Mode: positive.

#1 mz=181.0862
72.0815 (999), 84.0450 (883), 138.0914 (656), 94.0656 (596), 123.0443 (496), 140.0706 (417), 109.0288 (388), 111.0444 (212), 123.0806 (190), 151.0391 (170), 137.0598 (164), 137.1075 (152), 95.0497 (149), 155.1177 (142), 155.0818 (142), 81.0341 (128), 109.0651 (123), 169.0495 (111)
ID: Tentative composition C10H13O3+. Much of the strong signal is not assigned to this ion. It comes off at 8.2 min.

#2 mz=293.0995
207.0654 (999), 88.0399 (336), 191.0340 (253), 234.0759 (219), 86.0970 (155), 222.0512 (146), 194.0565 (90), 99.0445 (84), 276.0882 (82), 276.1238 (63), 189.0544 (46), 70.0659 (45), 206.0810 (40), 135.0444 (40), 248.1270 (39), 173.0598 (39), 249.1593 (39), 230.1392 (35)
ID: Fragments with one fitting formula: 99.0445 C5H7O2+, 88.0399 C3H6NO2+, 86.0970 C5H12N+. Often a marker: 86.0970 (leucine or isoleucine immonium); isomers are possible. It comes off at 8.2 min.

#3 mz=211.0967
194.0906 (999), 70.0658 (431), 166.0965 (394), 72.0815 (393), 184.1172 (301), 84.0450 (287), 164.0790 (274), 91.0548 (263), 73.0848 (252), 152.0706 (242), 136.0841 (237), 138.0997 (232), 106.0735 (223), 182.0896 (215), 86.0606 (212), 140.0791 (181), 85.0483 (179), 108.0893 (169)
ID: Fragments with one fitting formula: 152.0706 C8H10NO2+, 91.0548 C7H7+, 86.0606 C4H8NO+, 72.0815 C4H10N+, 70.0658 C4H8N+. Often a marker: 91.0548 (benzyl or tropylium), 70.0658 (proline immonium); isomers are possible. It comes off at 8.3 min.

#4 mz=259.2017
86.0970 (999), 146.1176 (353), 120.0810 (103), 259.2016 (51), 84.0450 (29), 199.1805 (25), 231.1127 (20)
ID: Tentatively Leu-leu-ome, COC(=O)C(CC(C)C)NC(=O)C(N)CC(C)C or a related isomer (C13H26N2O3, [M+H]+). Class: Carboxylic acids and derivatives. It comes off at 8.3 min.
Peak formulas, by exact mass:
86.0970 C5H12N+
120.0810 C8H10N+
146.1176 C7H16NO2+
259.2016 C13H27N2O3+ precursor
Chance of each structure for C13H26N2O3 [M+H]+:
Leu-leu-ome, COC(=O)C(CC(C)C)NC(=O)C(N)CC(C)C, p=52%
other, p=48%

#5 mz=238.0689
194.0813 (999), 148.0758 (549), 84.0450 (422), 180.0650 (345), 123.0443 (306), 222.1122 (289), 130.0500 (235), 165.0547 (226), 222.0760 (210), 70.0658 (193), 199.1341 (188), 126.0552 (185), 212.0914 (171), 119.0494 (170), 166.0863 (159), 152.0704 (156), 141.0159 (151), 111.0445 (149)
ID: Fragments with one fitting formula: 130.0500 C5H8NO3+, 126.0552 C6H8NO2+, 123.0443 C7H7O2+, 111.0445 C6H7O2+, 84.0450 C4H6NO+, 70.0658 C4H8N+. Often a marker: 84.0450 (glutamate or glutamine fragment), 70.0658 (proline immonium); isomers are possible. It comes off at 8.2 min.

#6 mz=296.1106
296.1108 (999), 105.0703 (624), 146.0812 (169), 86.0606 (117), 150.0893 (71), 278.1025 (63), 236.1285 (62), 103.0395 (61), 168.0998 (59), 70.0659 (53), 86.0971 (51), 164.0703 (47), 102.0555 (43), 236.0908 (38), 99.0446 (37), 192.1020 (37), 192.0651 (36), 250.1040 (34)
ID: Fragments with one fitting formula: 146.0812 C6H12NO3+, 105.0703 C8H9+, 103.0395 C4H7O3+, 102.0555 C4H8NO2+, 99.0446 C5H7O2+, 86.0971 C5H12N+, 86.0606 C4H8NO+, 70.0659 C4H8N+. Candidate ion formulas, none certain: C12H19NNaO6+ (75% of fragment height). It comes off at 8.3 min.

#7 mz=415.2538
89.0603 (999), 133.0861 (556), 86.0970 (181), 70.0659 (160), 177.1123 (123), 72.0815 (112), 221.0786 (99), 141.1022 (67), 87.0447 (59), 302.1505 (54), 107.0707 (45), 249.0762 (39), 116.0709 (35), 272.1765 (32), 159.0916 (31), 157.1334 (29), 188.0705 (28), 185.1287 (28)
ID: Fragments with one fitting formula: 141.1022 C7H13N2O+, 133.0861 C6H13O3+, 89.0603 C4H9O2+, 87.0447 C4H7O2+, 86.0970 C5H12N+, 72.0815 C4H10N+, 70.0659 C4H8N+. Often a marker: 133.0861 (polyethylene glycol unit), 89.0603 (polyethylene glycol unit), 86.0970 (leucine or isoleucine immonium); isomers are possible. It comes off at 8.2 min.

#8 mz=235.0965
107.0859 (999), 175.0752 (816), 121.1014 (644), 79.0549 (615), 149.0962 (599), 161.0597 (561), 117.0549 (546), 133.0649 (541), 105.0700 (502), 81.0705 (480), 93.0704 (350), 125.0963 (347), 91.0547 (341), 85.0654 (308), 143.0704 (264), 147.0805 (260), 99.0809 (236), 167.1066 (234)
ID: Losses from the precursor: C2H4O2 to 175.0752, C3H2O3 to 149.0962. Fragments with one fitting formula: 149.0962 C10H13O+, 143.0704 C7H11O3+, 125.0963 C8H13O+, 121.1014 C9H13+, 117.0549 C5H9O3+, 107.0859 C8H11+, 105.0700 C8H9+, 99.0809 C6H11O+, 93.0704 C7H9+, 91.0547 C7H7+, 85.0654 C5H9O+, 81.0705 C6H9+, 79.0549 C6H7+. Often a marker: 91.0547 (benzyl or tropylium); isomers are possible. It comes off at 8.2 min.

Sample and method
Study organism: Streptomyces
Mass spectrometer: Q Exactive
This injection: extract: methanol; genotype: wild type
Project: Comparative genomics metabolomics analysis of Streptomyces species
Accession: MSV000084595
